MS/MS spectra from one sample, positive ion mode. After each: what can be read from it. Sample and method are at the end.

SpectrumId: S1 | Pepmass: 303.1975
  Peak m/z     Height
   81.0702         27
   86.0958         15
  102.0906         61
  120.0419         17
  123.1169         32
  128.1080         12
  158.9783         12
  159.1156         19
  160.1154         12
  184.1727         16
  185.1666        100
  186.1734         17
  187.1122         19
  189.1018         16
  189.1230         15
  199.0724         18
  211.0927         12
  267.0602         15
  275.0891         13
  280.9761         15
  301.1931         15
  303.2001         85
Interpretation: Small ions: 123.1169 C9H15+, 81.0702 C6H9+. RT 1.8 min.

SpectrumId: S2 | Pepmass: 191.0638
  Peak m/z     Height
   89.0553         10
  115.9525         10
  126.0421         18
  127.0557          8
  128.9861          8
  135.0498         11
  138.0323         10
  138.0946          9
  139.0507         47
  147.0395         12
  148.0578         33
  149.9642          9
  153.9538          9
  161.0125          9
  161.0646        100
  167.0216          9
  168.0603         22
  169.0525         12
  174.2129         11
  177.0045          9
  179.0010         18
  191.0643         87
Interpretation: Mass differences fit HNCO to 148.0578. RT 2.4 min.

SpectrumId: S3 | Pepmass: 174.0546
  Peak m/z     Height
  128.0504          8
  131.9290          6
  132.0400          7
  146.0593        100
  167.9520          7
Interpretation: Ion C10H8NO2+, likely [M+H]+ of C10H7NO2; structure open. (p = 0.78). RT 2.5 min.
Peak formulas, by exact mass: 146.0593: C9H8NO+

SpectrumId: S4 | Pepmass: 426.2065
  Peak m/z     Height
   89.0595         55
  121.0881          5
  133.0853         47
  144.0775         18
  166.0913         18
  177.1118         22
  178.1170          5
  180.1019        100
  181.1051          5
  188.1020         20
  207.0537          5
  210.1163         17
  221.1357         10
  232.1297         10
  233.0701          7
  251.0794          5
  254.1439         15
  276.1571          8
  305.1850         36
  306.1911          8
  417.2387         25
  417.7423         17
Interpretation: Small ions: 133.0853 C6H13O3+, 89.0595 C4H9O2+. RT 3.3 min.

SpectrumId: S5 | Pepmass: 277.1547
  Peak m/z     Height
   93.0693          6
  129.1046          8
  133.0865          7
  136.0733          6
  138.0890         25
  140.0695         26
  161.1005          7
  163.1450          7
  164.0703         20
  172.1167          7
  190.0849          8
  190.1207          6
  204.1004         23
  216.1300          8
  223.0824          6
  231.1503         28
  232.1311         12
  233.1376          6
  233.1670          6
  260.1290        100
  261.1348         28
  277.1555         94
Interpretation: Ion C15H21N2O3+, likely [M+H]+ of C15H20N2O3; structure open. RT 4.1 min.

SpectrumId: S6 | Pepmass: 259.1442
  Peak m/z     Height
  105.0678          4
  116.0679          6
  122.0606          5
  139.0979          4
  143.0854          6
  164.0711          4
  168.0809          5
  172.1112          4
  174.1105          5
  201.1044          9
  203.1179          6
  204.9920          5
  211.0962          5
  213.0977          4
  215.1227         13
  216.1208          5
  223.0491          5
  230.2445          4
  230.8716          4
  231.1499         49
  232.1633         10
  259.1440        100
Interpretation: Tentative composition C15H19N2O2+. RT 4.1 min.

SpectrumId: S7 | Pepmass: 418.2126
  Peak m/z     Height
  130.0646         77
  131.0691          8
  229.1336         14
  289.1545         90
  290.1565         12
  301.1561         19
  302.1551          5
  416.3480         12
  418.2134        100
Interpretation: Ion C25H28N3O3+, likely [M+H]+ of C25H27N3O3; structure open. (p = 0.87). RT 4.9 min.
Peak formulas, by exact mass: 418.2134: C25H28N3O3+ (precursor) | 301.1561: C20H19N3+• | 289.1545: C16H21N2O3+ | 229.1336: C14H17N2O+ | 130.0646: C9H8N+

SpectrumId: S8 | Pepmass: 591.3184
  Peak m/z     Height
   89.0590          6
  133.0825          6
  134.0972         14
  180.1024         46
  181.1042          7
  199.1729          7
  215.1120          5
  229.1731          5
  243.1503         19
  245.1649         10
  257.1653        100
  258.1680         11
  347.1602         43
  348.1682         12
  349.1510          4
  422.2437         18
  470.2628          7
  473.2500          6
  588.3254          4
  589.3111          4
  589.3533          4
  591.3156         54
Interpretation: Ion C33H43N4O6+, likely [M+H]+ of C33H42N4O6; structure open. Class: Tetrapyrroles and derivatives. (p = 0.88). RT 5.1 min.
Peak formulas, by exact mass: 422.2437: C25H32N3O3+ | 349.1510: C16H21N4O5+ | 348.1682: C18H24N2O5+• | 347.1602: C18H23N2O5+ | 257.1653: C16H21N2O+ | 245.1649: C15H21N2O+ | 180.1024: C10H14NO2+ | 134.0972: C9H12N+

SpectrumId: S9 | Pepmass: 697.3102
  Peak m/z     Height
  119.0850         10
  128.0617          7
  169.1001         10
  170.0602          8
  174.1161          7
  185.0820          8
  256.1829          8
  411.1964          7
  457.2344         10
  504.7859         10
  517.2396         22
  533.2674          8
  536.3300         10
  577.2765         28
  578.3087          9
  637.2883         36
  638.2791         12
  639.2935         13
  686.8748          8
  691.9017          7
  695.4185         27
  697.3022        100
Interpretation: Mass differences fit C2H4O2 to 637.2883. Small ions: 119.0850 C9H11+. RT 5.2 min.

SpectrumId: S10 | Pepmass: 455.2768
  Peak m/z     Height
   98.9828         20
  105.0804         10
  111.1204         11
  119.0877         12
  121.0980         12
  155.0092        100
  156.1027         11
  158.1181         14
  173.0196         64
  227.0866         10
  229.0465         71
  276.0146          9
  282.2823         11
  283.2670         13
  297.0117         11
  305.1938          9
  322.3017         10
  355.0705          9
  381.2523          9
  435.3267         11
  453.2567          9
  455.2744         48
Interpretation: Tentative composition C21H44O8P+. A better scan would help confirm this. RT 5.3 min.

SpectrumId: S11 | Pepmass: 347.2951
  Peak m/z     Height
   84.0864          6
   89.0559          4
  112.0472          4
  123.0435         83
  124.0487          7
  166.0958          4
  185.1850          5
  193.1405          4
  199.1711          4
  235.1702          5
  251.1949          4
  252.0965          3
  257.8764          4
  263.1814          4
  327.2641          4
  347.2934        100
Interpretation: Tentative composition C23H39O2+. A better scan would help confirm this. (p = 0.74). RT 7.8 min.
Peak formulas, by exact mass: 347.2934: C23H39O2+ (precursor) | 123.0435: C7H7O2+
Possible structures for C23H38O2 [M+H]+ (probability): 0.09 4-[(Z)-heptadec-10-enyl]benzene-1,2-diol, CCCCCCC=CCCCCCCCCCc1ccc(O)c(O)c1 | 0.04 4-heptadec-8-enylbenzene-1,2-diol, CCCCCCCCC=CCCCCCCCc1ccc(O)c(O)c1 | 0.03 CCC=CCCCCCCCCCCCCCc1ccc(O)c(O)c1 (in silico) | 0.84 none of these

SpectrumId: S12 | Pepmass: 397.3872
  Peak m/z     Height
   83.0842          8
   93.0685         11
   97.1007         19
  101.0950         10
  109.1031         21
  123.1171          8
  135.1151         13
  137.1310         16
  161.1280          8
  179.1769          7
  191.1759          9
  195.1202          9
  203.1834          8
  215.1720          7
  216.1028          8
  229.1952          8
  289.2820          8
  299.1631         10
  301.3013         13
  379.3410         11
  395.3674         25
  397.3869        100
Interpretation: Small ions: 161.1280 C7H17N2O2+, 123.1171 C9H15+, 97.1007 C7H13+. RT 8.3 min.

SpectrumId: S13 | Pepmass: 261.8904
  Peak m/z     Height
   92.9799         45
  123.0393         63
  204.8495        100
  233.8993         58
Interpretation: Likely inorganic or metal-containing ion. (p = 0.65). RT 10.3 min.

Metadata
Organism or sample type: Homo sapiens
MS platform: maXis
Preparation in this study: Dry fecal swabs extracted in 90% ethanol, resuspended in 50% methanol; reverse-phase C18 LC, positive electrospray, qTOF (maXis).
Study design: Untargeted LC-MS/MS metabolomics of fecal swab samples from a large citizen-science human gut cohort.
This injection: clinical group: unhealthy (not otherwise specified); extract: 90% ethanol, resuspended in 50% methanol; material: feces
Dataset: AmericanGut3K dataset
Accession: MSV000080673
